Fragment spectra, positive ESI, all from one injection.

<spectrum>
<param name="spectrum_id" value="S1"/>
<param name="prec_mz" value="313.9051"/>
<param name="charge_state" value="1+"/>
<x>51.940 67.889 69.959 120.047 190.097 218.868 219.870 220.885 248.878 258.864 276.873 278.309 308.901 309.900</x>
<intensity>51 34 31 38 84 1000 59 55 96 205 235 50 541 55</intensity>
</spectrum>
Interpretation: Likely inorganic or metal-containing ion. Estimated probability 0.80. RT = 13.9 min

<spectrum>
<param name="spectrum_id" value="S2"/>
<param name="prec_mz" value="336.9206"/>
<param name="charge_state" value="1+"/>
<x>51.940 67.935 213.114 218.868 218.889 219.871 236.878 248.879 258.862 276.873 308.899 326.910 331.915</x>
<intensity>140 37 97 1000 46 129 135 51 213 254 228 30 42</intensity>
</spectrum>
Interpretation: Likely inorganic or metal-containing ion. Estimated probability 0.65. RT = 13.9 min

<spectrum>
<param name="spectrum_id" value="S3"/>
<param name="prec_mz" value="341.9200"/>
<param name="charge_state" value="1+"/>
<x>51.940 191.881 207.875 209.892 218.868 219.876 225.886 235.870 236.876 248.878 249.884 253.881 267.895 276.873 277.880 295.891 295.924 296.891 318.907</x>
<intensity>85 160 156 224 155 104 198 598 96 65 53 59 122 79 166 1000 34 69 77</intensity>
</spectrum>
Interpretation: Likely inorganic or metal-containing ion. Estimated probability 0.80. RT = 13.9 min

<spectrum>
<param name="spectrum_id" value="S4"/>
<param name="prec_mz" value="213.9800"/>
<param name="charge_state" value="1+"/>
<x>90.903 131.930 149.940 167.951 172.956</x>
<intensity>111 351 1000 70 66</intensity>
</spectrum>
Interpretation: Likely inorganic or metal-containing ion. Estimated probability 0.80. RT = 13.9 min

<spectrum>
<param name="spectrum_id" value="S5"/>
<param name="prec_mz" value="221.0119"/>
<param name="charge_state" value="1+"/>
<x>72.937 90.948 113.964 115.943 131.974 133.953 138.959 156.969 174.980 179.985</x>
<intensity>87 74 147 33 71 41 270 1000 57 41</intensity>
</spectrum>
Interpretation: Likely inorganic or metal-containing ion. Estimated probability 0.80. RT = 13.9 min

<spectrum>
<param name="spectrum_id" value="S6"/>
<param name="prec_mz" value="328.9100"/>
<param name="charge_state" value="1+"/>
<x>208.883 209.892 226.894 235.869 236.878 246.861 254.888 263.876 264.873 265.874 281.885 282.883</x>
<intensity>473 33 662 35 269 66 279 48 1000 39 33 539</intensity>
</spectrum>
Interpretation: Likely inorganic or metal-containing ion. Estimated probability 0.80. RT = 13.9 min

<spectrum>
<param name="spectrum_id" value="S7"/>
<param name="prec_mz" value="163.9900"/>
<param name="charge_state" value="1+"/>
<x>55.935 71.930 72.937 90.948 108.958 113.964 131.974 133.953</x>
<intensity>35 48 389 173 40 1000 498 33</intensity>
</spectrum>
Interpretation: Likely inorganic or metal-containing ion. Estimated probability 0.80. RT = 13.9 min

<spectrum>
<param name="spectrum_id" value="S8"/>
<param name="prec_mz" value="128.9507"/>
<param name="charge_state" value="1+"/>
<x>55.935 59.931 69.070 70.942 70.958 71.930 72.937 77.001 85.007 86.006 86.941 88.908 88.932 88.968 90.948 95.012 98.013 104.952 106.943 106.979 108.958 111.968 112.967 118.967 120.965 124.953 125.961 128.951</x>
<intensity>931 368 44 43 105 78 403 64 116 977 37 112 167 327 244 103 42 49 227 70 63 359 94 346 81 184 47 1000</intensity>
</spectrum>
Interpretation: Likely inorganic or metal-containing ion. Estimated probability 0.80. RT = 14.0 min

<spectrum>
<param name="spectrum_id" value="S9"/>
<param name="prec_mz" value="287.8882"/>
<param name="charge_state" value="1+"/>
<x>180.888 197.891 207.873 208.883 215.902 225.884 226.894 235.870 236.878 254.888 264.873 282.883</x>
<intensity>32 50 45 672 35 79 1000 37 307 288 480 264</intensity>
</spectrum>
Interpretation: Likely inorganic or metal-containing ion. Estimated probability 0.80. RT = 14.0 min

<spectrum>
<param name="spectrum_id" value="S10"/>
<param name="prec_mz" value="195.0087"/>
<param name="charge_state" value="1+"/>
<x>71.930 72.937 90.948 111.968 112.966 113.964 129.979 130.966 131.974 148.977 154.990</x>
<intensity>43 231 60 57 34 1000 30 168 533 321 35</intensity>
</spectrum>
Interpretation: Likely inorganic or metal-containing ion. Estimated probability 0.80. RT = 14.0 min

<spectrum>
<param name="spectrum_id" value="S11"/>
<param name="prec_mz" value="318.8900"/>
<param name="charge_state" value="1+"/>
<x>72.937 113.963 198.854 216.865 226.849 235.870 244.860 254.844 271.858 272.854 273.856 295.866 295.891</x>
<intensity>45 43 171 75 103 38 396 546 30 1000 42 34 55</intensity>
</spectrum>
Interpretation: Likely inorganic or metal-containing ion. Estimated probability 0.80. RT = 14.0 min

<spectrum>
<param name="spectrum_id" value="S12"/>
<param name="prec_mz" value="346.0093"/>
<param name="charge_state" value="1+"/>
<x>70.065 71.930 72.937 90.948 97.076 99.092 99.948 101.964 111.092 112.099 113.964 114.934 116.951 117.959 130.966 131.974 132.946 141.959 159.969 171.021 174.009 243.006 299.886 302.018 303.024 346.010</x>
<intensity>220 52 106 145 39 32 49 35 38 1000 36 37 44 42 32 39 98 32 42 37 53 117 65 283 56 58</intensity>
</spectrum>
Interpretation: Likely iron adduct ion: FeC10H14N2O8+. Estimated probability 0.67. RT = 14.0 min

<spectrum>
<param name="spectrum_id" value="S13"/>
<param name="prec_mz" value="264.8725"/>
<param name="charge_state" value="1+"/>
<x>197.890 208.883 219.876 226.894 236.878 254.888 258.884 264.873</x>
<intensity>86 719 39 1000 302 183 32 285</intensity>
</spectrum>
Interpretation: Likely inorganic or metal-containing ion. Estimated probability 0.80. RT = 14.0 min

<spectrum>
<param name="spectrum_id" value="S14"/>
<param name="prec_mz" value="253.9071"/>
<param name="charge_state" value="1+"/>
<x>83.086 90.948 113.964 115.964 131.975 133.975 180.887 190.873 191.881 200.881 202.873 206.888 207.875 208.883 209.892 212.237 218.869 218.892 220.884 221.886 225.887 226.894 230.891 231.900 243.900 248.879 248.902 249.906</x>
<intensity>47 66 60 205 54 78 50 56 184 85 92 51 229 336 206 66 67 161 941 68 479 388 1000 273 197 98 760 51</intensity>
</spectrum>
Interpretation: Likely inorganic or metal-containing ion. Estimated probability 0.80. RT = 14.0 min

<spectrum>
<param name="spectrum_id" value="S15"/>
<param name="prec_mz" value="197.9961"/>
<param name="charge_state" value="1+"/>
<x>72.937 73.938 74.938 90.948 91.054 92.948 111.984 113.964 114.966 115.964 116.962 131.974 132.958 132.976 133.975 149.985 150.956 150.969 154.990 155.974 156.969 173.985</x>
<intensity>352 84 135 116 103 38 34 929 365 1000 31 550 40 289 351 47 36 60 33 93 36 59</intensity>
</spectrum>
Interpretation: Likely inorganic or metal-containing ion. Estimated probability 0.80. RT = 14.0 min

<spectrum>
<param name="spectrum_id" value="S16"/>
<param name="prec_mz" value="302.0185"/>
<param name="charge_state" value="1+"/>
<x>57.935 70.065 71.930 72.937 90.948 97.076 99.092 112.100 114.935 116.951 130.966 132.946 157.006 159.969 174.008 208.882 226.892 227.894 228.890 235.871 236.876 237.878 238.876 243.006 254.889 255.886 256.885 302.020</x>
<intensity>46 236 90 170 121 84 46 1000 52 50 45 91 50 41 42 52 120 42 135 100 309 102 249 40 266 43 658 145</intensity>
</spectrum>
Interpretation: Likely inorganic or metal-containing ion. Estimated probability 0.80. RT = 14.0 min

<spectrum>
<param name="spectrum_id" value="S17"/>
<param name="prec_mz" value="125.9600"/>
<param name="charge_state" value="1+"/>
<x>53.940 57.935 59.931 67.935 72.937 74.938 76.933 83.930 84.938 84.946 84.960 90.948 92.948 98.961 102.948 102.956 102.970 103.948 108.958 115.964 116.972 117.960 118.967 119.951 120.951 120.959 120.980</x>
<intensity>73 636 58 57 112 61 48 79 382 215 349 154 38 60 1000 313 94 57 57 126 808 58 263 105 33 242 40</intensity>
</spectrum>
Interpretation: Likely inorganic or metal-containing ion. Estimated probability 0.80. RT = 14.0 min

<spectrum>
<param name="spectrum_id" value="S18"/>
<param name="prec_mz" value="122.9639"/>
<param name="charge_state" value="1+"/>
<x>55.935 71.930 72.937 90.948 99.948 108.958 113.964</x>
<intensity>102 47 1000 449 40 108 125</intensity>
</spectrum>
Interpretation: Likely inorganic or metal-containing ion. Estimated probability 0.80. RT = 14.0 min

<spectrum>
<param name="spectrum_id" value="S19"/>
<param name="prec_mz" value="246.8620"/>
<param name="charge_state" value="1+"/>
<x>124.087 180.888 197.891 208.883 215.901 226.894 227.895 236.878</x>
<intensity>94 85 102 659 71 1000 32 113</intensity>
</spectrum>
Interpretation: Likely inorganic or metal-containing ion. Estimated probability 0.80. RT = 14.0 min

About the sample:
Mass spectrometer: Q Exactive
Run type: blank
Method: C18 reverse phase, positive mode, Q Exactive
Dataset: ONR Primary - Rat - plasma
